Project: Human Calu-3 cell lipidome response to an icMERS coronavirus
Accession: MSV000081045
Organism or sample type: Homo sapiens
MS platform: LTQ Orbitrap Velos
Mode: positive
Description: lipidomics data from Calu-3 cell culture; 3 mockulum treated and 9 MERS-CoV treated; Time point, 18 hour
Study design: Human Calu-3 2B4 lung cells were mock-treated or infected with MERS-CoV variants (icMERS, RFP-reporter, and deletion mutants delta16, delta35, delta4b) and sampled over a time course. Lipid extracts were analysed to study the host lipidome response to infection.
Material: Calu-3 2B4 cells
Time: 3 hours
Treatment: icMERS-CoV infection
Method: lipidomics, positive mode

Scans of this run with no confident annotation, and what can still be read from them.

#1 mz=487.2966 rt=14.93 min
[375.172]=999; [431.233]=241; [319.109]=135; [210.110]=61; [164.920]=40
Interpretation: [M+H]+ of C29H43O4P; best candidate, uncertain: CC(C)(C)c1cc2c(c(C(C)(C)C)c1)OP(=O)(O)Oc1c(cc(C(C)(C)C)cc1C(C)(C)C)C2. Class: Organic phosphoric acids and derivatives.
Peak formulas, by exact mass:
m/z 319.109 C17H20O4P+
m/z 375.172 C21H28O4P+
m/z 431.233 C25H36O4P+ loss of C4H8
Structure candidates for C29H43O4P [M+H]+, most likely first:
CC(C)(C)c1cc2c(c(C(C)(C)C)c1)OP(=O)(O)Oc1c(cc(C(C)(C)C)cc1C(C)(C)C)C2, p=0.51
CC(C)(C)c1ccc2c(C(C)(C)C)c1Cc1c(C(C)(C)C)ccc(c1C(C)(C)C)OP(=O)(O)O2, p=0.04
COP1(=O)Oc2c(cc(C(C)(C)C)cc2C(C)(C)C)-c2cc(C(C)(C)C)cc(C(C)(C)C)c2O1, p=0.04
CC(C)(C)c1cc2c(c(C(C)(C)C)c1)Cc1c(cc(C(C)(C)C)cc1C(C)(C)C)OP(=O)(O)O2, p=0.04
not listed, p=0.37

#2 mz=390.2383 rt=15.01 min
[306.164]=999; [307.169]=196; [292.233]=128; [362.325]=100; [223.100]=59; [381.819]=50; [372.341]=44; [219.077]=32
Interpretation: Ion formula probably C21H32N3O4+. A better scan would help confirm this.

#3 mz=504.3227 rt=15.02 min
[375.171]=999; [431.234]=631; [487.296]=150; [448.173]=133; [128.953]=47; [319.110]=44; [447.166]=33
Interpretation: Ion formula probably C29H47NO4P+.
Peak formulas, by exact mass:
m/z 319.110 C17H20O4P+
m/z 375.171 C21H28O4P+
m/z 431.234 C25H36O4P+ loss of C4H11N
m/z 487.296 C29H44O4P+ loss of NH3
Structure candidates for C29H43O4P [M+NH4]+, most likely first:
CC(C)(C)c1cc2c(c(C(C)(C)C)c1)OP(=O)(O)Oc1c(cc(C(C)(C)C)cc1C(C)(C)C)C2, p=0.47
not listed, p=0.53

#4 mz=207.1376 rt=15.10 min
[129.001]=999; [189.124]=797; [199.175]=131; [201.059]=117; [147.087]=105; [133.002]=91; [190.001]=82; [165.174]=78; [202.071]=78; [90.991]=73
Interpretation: Ion formula probably C13H19O2+. Some main peaks are unassigned, so the spectrum may be mixed.

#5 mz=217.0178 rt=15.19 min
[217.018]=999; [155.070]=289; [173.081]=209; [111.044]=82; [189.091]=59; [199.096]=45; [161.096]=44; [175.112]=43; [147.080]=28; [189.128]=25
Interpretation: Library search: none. No formula scored well. Fragments with one fitting formula: 111.044 C6H7O2+.

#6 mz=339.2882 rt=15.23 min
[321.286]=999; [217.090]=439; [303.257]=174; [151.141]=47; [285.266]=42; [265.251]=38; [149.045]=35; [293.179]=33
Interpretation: The ion is C21H39O3+. A better scan would help confirm this. Some main peaks are unassigned, so the spectrum may be mixed.

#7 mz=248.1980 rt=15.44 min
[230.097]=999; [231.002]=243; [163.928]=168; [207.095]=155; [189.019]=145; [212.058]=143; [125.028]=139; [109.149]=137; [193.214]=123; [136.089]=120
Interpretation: Ion formula probably C14H27NNaO+. Another ion of the same compound would help confirm this. Some main peaks are unassigned, so the spectrum may be mixed.

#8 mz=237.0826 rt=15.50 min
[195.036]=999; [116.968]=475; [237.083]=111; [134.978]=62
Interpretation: Probably not a sample metabolite as such: calcium adduct ion, CaC8H21O3S+.

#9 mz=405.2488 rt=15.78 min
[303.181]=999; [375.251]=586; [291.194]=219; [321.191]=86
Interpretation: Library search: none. Tentative formulas, best first: C21H33N4O4+ (100% of fragment height).

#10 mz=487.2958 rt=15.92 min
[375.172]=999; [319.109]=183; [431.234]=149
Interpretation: [M+H]+ of C29H43O4P; best candidate, uncertain: CC(C)(C)c1cc2c(c(C(C)(C)C)c1)OP(=O)(O)Oc1c(cc(C(C)(C)C)cc1C(C)(C)C)C2. Class: Organic phosphoric acids and derivatives.
Peak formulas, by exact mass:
m/z 319.109 C17H20O4P+
m/z 375.172 C21H28O4P+
m/z 431.234 C25H36O4P+ loss of C4H8
Structure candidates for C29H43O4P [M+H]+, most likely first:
CC(C)(C)c1cc2c(c(C(C)(C)C)c1)OP(=O)(O)Oc1c(cc(C(C)(C)C)cc1C(C)(C)C)C2, p=0.54
CC(C)(C)c1ccc2c(C(C)(C)C)c1Cc1c(C(C)(C)C)ccc(c1C(C)(C)C)OP(=O)(O)O2, p=0.04
COP1(=O)Oc2c(cc(C(C)(C)C)cc2C(C)(C)C)-c2cc(C(C)(C)C)cc(C(C)(C)C)c2O1, p=0.04
CC(C)(C)c1cc2c(c(C(C)(C)C)c1)Cc1c(cc(C(C)(C)C)cc1C(C)(C)C)OP(=O)(O)O2, p=0.04
not listed, p=0.34

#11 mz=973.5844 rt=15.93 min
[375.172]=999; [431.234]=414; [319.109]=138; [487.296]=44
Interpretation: Ion formula probably C58H87O8P2+.
Peak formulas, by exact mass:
m/z 319.109 C17H20O4P+
m/z 375.172 C21H28O4P+
m/z 431.234 C25H36O4P+
Structure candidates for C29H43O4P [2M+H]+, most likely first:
CC(C)(C)c1cc2c(c(C(C)(C)C)c1)OP(=O)(O)Oc1c(cc(C(C)(C)C)cc1C(C)(C)C)C2, p=0.30
not listed, p=0.70

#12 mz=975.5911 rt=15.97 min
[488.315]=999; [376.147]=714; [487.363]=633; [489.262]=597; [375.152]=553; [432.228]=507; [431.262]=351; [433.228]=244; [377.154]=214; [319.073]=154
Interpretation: Ion formula probably C58H87O8P2+. What was isolated is the M+2 isotope of that ion.

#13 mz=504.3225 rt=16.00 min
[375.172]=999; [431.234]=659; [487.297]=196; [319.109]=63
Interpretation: Ion formula probably C29H47NO4P+.
Peak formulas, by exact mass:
m/z 319.109 C17H20O4P+
m/z 375.172 C21H28O4P+
m/z 431.234 C25H36O4P+ loss of C4H11N
m/z 487.297 C29H44O4P+ loss of NH3
Structure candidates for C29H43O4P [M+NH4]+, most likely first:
CC(C)(C)c1cc2c(c(C(C)(C)C)c1)OP(=O)(O)Oc1c(cc(C(C)(C)C)cc1C(C)(C)C)C2, p=0.47
not listed, p=0.53

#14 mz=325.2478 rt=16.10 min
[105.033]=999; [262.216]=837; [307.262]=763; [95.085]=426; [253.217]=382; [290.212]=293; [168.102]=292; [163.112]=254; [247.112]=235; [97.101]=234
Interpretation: Ion formula probably C18H33N2O3+. A better scan would help confirm this.
Peak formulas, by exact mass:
m/z 95.085 C7H11+
m/z 97.101 C7H13+
m/z 105.033 C7H5O+
m/z 163.112 C11H15O+
m/z 168.102 C9H14NO2+
m/z 253.217 C16H29O2+ loss of C2H4N2O
m/z 262.216 C17H28NO+ loss of CH5NO2
m/z 290.212 C18H28NO2+ loss of H2O + NH3

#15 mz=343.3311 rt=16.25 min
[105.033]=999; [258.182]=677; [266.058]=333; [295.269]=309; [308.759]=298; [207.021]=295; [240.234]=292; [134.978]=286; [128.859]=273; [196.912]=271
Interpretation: Ion formula probably C20H43N2O2+.

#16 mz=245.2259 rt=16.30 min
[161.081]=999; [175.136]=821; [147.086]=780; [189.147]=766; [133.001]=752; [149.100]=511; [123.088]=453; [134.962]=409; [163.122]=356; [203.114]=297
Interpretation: The ion is C18H29+. A better scan would help confirm this. Some main peaks are unassigned, so the spectrum may be mixed.

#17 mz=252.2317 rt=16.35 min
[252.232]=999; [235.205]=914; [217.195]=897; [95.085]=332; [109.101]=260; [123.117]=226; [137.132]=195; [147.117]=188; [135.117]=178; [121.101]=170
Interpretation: C16H30NO+; most likely C16H29NO as [M+H]+. No structure assigned. Class: Fatty Acyls.
Peak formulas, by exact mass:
m/z 95.085 C7H11+
m/z 109.101 C8H13+
m/z 121.101 C9H13+
m/z 123.117 C9H15+
m/z 135.117 C10H15+
m/z 137.132 C10H17+
m/z 217.195 C16H25+ loss of H2O + NH3
m/z 235.205 C16H27O+ loss of NH3
m/z 252.232 C16H30NO+ precursor

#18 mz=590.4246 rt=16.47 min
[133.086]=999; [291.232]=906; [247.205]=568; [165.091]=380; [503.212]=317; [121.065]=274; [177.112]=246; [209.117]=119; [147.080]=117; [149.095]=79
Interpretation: Tentatively CCCCCCCCCc1ccc(OCCOCCOCCOCCOCCOCCOCCOCCO)cc1 or a related isomer (C31H56O9, [M+NH4]+).
Peak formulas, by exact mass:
m/z 121.065 C8H9O+
m/z 147.080 C10H11O+
m/z 149.095 C10H13O+
m/z 165.091 C10H13O2+
m/z 209.117 C12H17O3+
m/z 247.205 C17H27O+
m/z 291.232 C19H31O2+
Structure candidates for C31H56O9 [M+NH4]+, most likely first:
CCCCCCCCCc1ccc(OCCOCCOCCOCCOCCOCCOCCOCCO)cc1, p=0.48
CCC(C)CCC(CC)c1ccc(OCCOCCOCCOCCOCCOCCOCCOCCO)cc1, p=0.04
CCCCCCC(C)(C)c1ccc(OCCOCCOCCOCCOCCOCCOCCOCCO)cc1, p=0.04
CCCCC(CCCC)c1ccc(OCCOCCOCCOCCOCCOCCOCCOCCO)cc1, p=0.03
not listed, p=0.41

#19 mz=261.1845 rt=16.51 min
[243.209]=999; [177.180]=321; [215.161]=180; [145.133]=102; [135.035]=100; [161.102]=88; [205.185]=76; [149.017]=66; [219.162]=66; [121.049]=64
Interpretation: Ion formula probably C17H25O2+. A better scan would help confirm this. Some main peaks are unassigned, so the spectrum may be mixed.

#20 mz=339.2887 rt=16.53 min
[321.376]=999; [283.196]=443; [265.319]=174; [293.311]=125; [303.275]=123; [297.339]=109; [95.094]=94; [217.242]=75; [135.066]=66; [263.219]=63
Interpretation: The ion is C21H39O3+. A better scan would help confirm this. Some main peaks are unassigned, so the spectrum may be mixed.

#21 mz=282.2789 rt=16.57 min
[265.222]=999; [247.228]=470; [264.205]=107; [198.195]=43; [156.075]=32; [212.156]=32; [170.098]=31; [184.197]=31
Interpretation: Ion formula probably C18H36NO+. Some main peaks are unassigned, so the spectrum may be mixed.

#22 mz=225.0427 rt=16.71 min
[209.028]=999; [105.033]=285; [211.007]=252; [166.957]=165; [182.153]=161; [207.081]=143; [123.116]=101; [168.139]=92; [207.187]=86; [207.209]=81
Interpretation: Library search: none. No formula scored well.

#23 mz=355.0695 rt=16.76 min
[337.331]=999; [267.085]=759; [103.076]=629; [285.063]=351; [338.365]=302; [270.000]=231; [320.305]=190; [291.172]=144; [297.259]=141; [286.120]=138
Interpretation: Likely siloxane background ion. A better scan would help confirm this.

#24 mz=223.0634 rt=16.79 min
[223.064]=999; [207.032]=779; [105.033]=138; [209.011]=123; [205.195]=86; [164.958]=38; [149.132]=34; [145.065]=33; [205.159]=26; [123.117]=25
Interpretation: Likely siloxane background ion.

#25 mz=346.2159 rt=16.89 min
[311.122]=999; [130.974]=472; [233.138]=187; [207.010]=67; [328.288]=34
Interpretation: Ion formula probably C24H28NO+. A better scan would help confirm this. Some main peaks are unassigned, so the spectrum may be mixed.

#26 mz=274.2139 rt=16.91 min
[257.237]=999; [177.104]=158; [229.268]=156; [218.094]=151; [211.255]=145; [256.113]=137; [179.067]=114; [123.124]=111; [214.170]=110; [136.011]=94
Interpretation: The ion is C16H29NNaO+. Another ion of the same compound would help confirm this. Some main peaks are unassigned, so the spectrum may be mixed.

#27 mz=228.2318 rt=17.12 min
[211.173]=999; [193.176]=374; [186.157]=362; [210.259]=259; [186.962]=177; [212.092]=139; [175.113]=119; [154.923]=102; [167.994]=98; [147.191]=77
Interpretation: Ion formula probably C14H30NO+. A better scan would help confirm this. Some main peaks are unassigned, so the spectrum may be mixed.

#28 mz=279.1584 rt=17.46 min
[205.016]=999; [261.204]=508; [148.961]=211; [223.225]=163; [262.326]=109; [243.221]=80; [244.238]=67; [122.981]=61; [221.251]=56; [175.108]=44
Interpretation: The ion is C16H23O4+. A better scan would help confirm this. Some main peaks are unassigned, so the spectrum may be mixed.

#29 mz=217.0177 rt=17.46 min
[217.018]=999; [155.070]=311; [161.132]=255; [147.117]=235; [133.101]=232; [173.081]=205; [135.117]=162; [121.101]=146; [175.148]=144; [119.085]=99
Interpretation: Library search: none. No formula scored well.

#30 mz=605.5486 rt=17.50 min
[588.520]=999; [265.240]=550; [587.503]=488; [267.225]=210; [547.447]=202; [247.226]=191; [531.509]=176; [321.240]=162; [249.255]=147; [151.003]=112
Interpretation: The ion is C39H73O4+. A better scan would help confirm this.

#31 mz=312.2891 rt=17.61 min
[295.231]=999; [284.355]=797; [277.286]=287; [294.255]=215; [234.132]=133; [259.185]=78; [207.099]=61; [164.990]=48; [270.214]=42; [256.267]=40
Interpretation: Ion formula probably C19H38NO2+. Some main peaks are unassigned, so the spectrum may be mixed.

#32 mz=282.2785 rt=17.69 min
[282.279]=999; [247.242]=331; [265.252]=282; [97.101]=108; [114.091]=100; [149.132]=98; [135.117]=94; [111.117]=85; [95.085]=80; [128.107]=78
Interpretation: A weak lead: FA 18:1 amide, C18H35NO, [M+H]+.
Peak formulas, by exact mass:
m/z 95.085 C7H11+
m/z 97.101 C7H13+
m/z 111.117 C8H15+
m/z 114.091 C6H12NO+
m/z 128.107 C7H14NO+
m/z 135.117 C10H15+
m/z 149.132 C11H17+
m/z 247.242 C18H31+ loss of H2O + NH3
m/z 265.252 C18H33O+ loss of NH3
m/z 282.279 C18H36NO+ precursor

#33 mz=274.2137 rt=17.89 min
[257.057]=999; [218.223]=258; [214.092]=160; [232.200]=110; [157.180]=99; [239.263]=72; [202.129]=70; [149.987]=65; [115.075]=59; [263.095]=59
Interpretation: The ion is C16H29NNaO+. Another ion of the same compound would help confirm this. Some main peaks are unassigned, so the spectrum may be mixed.

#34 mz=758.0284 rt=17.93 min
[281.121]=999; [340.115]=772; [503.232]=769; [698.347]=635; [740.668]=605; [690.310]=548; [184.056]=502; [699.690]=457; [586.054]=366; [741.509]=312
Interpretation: Likely siloxane background ion. A better scan would help confirm this.
